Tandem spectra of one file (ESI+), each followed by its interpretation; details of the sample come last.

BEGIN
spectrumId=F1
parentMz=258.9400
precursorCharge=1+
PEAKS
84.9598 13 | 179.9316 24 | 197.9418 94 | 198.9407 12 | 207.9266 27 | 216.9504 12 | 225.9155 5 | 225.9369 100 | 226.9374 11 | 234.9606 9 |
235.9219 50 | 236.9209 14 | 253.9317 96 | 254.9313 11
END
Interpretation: Reads as inorganic or metal-containing ion. It comes off at 14 s.

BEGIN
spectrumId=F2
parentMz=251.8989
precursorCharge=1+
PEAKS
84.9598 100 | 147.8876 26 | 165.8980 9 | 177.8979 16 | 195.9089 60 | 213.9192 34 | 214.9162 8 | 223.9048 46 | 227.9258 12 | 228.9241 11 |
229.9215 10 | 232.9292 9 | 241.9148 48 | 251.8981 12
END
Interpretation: Reads as inorganic or metal-containing ion. It comes off at 15 s.

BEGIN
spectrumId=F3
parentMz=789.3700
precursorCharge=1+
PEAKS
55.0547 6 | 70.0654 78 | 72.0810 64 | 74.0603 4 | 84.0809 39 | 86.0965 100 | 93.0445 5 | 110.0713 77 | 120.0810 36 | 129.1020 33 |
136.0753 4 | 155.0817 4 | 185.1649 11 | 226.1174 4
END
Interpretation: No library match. No confident formula. Small ions: 120.0810 C8H10N+, 93.0445 C5H5N2+, 86.0965 C5H12N+, 84.0809 C5H10N+, 72.0810 C4H10N+, 70.0654 C4H8N+, 55.0547 C4H7+. Often a marker: 120.0810 (phenylalanine immonium), 86.0965 (leucine or isoleucine immonium), 84.0809 (lysine or pipecolate immonium); isomers are possible. It comes off at 129 s.

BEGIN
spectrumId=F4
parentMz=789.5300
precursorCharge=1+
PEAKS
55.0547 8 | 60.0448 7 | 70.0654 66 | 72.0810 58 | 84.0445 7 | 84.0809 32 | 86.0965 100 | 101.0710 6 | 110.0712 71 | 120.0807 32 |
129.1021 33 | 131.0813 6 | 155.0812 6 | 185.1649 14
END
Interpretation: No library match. No confident formula. Small ions: 131.0813 C5H11N2O2+, 120.0807 C8H10N+, 101.0710 C4H9N2O+, 86.0965 C5H12N+, 84.0809 C5H10N+, 84.0445 C4H6NO+, 72.0810 C4H10N+, 70.0654 C4H8N+, 60.0448 C2H6NO+, 55.0547 C4H7+. Often a marker: 120.0807 (phenylalanine immonium), 86.0965 (leucine or isoleucine immonium), 84.0809 (lysine or pipecolate immonium); isomers are possible. It comes off at 140 s.

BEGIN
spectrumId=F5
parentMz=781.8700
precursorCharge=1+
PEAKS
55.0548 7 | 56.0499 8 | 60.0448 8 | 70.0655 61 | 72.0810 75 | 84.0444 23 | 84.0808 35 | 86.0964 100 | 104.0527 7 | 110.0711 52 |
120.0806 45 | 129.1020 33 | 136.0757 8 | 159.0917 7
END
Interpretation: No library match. No confident formula. Small ions: 159.0917 C10H11N2+, 120.0806 C8H10N+, 110.0711 C5H8N3+, 86.0964 C5H12N+, 84.0808 C5H10N+, 84.0444 C4H6NO+, 72.0810 C4H10N+, 70.0655 C4H8N+, 60.0448 C2H6NO+, 56.0499 C3H6N+, 55.0548 C4H7+. Often a marker: 120.0806 (phenylalanine immonium), 110.0711 (histidine immonium), 86.0964 (leucine or isoleucine immonium); isomers are possible. It comes off at 144 s.

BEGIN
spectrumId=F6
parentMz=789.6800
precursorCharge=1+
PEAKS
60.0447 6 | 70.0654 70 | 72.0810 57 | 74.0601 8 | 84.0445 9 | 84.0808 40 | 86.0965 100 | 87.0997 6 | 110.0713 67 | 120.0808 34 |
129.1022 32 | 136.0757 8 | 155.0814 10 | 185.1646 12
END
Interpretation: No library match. No confident formula. Small ions: 120.0808 C8H10N+, 86.0965 C5H12N+, 84.0808 C5H10N+, 84.0445 C4H6NO+, 74.0601 C3H8NO+, 72.0810 C4H10N+, 70.0654 C4H8N+, 60.0447 C2H6NO+. Often a marker: 120.0808 (phenylalanine immonium), 86.0965 (leucine or isoleucine immonium), 84.0808 (lysine or pipecolate immonium); isomers are possible. It comes off at 147 s.

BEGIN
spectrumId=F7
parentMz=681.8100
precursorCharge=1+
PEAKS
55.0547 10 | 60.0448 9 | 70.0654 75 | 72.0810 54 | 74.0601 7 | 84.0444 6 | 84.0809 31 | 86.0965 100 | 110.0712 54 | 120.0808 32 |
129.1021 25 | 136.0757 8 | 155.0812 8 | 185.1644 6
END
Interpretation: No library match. No confident formula. Small ions: 120.0808 C8H10N+, 86.0965 C5H12N+, 84.0809 C5H10N+, 84.0444 C4H6NO+, 74.0601 C3H8NO+, 72.0810 C4H10N+, 70.0654 C4H8N+, 60.0448 C2H6NO+, 55.0547 C4H7+. Often a marker: 120.0808 (phenylalanine immonium), 86.0965 (leucine or isoleucine immonium), 84.0809 (lysine or pipecolate immonium); isomers are possible. It comes off at 148 s.

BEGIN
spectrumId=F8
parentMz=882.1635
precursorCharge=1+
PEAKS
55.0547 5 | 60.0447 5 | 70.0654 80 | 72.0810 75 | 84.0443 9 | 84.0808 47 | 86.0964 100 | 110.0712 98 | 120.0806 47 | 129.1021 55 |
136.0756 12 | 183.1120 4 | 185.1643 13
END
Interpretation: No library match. No confident formula. Small ions: 120.0806 C8H10N+, 86.0964 C5H12N+, 84.0808 C5H10N+, 84.0443 C4H6NO+, 72.0810 C4H10N+, 70.0654 C4H8N+, 55.0547 C4H7+. Often a marker: 120.0806 (phenylalanine immonium), 86.0964 (leucine or isoleucine immonium), 84.0808 (lysine or pipecolate immonium); isomers are possible. It comes off at 153 s.

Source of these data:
Acquired on: Q Exactive
Run type: blank
Study: ABX 3D Mouse Plates 22-28
